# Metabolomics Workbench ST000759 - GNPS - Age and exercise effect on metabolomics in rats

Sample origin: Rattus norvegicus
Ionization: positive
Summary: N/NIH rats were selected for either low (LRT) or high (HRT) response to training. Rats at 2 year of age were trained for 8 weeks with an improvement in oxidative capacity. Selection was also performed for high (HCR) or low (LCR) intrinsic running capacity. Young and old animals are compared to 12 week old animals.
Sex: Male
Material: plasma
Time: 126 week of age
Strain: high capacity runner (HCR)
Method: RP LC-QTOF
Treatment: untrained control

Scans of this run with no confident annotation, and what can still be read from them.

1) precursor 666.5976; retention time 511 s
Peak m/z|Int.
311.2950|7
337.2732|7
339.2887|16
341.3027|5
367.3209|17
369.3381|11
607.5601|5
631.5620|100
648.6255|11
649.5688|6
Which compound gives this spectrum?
Tentative composition C41H80NO5+. This scan alone may not settle the call.

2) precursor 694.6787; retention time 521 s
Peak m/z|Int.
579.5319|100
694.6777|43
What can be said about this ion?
Reads as inorganic or metal-containing ion.

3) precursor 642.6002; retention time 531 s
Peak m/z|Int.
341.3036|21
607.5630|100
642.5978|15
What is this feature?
The ion is C39H80NO5+. This scan alone may not settle the call.

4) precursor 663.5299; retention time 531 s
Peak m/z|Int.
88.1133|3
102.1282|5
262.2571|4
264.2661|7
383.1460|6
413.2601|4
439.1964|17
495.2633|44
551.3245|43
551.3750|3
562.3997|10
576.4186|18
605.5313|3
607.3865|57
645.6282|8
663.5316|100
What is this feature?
Tentative composition C39H76KO5+. This ion alone may not settle the call.

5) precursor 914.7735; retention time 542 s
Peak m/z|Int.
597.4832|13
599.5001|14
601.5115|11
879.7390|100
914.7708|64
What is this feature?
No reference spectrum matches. Formula: undetermined.

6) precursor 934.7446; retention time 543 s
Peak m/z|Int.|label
277.2147|2|C16H30NaO2+
573.4844|2|C35H66NaO4+
575.4954|2|
589.4777|11|
597.4836|1|C37H66NaO4+
599.4969|4|
603.5304|2|C37H72NaO4+
605.5464|2|C37H74NaO4+
615.4924|5|
617.5104|3|C37H70NaO5+
623.5001|4|C39H68NaO4+
633.4916|2|
635.5246|1|
637.4764|3|
661.4821|4|C41H66NaO5+
899.7410|9|
917.7232|21|C57H98NaO7+ (NH3 lost)
934.7439|100|C57H101NNaO7+ (precursor)
What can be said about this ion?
Tentative composition C57H101NNaO7+. This ion alone may not settle the call.

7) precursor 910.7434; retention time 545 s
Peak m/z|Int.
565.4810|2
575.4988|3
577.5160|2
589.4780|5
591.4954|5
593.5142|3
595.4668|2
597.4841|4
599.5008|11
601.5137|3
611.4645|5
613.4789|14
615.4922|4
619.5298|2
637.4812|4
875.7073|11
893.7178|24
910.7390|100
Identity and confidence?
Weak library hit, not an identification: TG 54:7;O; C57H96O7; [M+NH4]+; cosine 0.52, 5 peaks. Formula: undetermined.

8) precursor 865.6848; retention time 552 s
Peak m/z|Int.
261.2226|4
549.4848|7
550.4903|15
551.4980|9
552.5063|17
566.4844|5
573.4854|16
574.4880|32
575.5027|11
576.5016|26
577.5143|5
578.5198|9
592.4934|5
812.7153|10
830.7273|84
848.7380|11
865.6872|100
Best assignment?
Tentative composition C53H94NaO7+. This ion alone may not settle the call.

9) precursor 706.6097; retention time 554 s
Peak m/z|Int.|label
367.3352|100|C27H43+
369.3496|41|
671.5714|14|
688.5928|5|
706.6036|20|
Which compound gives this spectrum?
Probably CE 20:4;O, C47H76O3, as [M+NH4]+. This scan alone may not settle the call.

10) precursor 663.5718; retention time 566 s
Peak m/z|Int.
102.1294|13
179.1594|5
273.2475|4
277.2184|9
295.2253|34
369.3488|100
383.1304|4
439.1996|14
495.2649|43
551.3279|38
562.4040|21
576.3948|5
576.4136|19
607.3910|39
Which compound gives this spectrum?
Tentative composition C45H75O3+. The call may need more than this one scan.

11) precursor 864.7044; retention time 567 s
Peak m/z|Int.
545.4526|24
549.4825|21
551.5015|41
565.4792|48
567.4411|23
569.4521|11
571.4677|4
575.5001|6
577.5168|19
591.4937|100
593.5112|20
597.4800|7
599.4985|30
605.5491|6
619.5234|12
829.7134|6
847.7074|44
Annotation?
The ion is C55H94NO6+. This scan alone may not settle the call.

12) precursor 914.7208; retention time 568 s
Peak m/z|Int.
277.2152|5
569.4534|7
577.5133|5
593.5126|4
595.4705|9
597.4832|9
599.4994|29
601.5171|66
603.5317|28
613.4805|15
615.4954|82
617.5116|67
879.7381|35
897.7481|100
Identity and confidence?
Tentative composition C59H96NO6+. This scan alone may not settle the call.

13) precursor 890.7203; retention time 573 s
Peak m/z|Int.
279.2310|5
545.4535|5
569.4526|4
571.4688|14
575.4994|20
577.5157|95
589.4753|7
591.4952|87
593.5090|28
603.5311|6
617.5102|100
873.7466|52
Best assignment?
The ion is C57H96NO6+. This scan alone may not settle the call.

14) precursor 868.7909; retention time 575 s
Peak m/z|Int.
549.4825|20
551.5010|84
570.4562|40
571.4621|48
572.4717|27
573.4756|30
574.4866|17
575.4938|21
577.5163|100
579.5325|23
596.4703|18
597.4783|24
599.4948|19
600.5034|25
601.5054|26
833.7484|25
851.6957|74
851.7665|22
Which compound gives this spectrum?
Tentative composition C53H106NO7+.

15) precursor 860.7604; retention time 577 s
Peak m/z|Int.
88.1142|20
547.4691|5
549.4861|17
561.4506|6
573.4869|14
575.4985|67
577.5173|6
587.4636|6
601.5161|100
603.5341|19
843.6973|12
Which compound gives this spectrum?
The ion is C54H102NO6+. This scan alone may not settle the call.

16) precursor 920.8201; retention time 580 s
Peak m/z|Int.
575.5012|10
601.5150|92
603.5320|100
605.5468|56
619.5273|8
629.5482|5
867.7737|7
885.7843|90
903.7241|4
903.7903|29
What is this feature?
Tentative composition C57H110NO7+. This scan alone may not settle the call.

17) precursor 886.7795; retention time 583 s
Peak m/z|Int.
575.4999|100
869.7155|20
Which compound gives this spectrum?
The ion is C56H104NO6+. This scan alone may not settle the call.

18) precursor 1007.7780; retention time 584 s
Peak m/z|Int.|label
59.0618|2|
849.6708|3|C53H89N2O6+ (C12H14 lost)
922.7002|32|
925.6861|2|
925.7018|2|C59H93N2O6+ (C6H10 lost)
925.7407|2|
925.7822|2|C61H101N2O4+ (C4H2O2 lost)
947.5460|2|
947.7061|38|C62H93NO6+•
949.7133|20|C62H95NO6+•
963.6350|2|
963.6693|2|
963.7067|3|
990.8401|5|
990.8706|2|
1007.7908|100|C65H103N2O6+ (precursor)
Annotation?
Tentative composition C65H103N2O6+. This ion alone may not settle the call.

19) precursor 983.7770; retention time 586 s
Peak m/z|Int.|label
59.0632|3|
636.4987|1|C41H66NO4+
898.6926|13|C58H92NO6+ (C5H11N lost)
901.6984|1|
923.6959|4|
925.7032|2|C59H93N2O6+ (C4H10 lost)
966.7282|2|
980.6628|1|
983.7771|100|C63H103N2O6+ (precursor)
Identity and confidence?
Tentative composition C63H103N2O6+. This ion alone may not settle the call.

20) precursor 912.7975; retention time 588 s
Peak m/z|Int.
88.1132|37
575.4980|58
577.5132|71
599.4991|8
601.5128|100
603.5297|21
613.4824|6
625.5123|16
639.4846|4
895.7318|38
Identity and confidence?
The ion is C58H106NO6+. This scan alone may not settle the call.

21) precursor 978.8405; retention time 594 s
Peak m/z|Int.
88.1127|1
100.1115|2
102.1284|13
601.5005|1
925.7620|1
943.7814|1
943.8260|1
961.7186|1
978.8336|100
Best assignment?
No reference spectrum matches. Formula: undetermined. Small ions: 102.1284 C6H16N+, 100.1115 C6H14N+, 88.1127 C5H14N+.

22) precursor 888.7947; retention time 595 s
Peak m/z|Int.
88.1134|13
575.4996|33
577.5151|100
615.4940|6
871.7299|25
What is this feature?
The ion is C56H106NO6+. This scan alone may not settle the call.

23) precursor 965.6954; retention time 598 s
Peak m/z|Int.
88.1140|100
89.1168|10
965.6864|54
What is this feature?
Tentative composition C61H98KO6+. This ion alone may not settle the call.

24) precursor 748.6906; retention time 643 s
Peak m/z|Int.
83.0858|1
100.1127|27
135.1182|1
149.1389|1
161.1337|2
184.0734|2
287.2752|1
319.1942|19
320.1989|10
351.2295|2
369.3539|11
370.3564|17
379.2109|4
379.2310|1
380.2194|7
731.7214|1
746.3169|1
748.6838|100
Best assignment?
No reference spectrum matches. Formula: undetermined. Small ions: 161.1337 C12H17+, 100.1127 C6H14N+.

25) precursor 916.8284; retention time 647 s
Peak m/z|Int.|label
573.4820|3|
575.5028|2|C35H68NaO4+
589.5195|1|C36H70NaO4+
591.5312|1|C36H72NaO4+
593.5493|1|
601.5169|7|C37H70NaO4+
603.5314|8|C37H72NaO4+
605.5436|1|
614.6205|1|C40H81NNaO+
615.5328|7|C38H72NaO4+
617.5441|13|
619.5618|12|C38H76NaO4+
621.5768|4|C38H78NaO4+
629.5475|2|C39H74NaO4+
643.5628|4|C40H76NaO4+
898.8881|9|
899.8056|4|C56H108NaO6+ (NH3 lost)
916.8275|100|C56H111NNaO6+ (precursor)
Which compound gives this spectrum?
Tentative composition C56H111NNaO6+. This ion alone may not settle the call.
